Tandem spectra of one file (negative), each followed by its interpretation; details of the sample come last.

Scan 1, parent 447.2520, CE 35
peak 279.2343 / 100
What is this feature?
Best ion formula, uncertain: C22H40O7P-. (p = 0.54). Observed at 5497 s.
Candidates for C22H41O7P [M-H]-, with the chance of each: CCCCCC=CCC=CCCCCCCCC(=O)OCC(O)COP(=O)(O)OC, p=0.26; something else, p=0.74

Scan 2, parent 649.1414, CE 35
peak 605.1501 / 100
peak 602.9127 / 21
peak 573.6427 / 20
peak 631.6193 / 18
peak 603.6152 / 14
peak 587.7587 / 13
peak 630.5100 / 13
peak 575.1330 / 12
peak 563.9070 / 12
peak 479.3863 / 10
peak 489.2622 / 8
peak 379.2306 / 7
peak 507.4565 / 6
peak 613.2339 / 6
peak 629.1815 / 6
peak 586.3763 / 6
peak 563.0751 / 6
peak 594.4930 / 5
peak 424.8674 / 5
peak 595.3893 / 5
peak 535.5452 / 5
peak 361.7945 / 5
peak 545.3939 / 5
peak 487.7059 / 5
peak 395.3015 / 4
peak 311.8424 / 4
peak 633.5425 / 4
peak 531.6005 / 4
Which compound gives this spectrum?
Losses from the precursor: CO2 to 605.1501. Tentative formulas, best first: C29H29O17-, score 0.23. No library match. Observed at 5668 s.

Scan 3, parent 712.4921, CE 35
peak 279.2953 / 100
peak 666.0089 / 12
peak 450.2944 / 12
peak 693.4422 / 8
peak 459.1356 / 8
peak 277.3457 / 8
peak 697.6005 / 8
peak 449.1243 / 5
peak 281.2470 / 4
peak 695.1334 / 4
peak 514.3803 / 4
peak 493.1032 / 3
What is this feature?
Best ion formula, uncertain: C39H71NO8P-. Observed at 5677 s.

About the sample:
Listed for the study as a whole: Petroselinum crispum, blank sample
MS platform: LTQ-FT (Thermo Fisher Scientific)
Sample: cultivar: Paramount; treatment: greenhouse grown, 34S labeled; organism: Petroselinum crispum; tissue: shoot
Study: LC-MS analysis of parsley
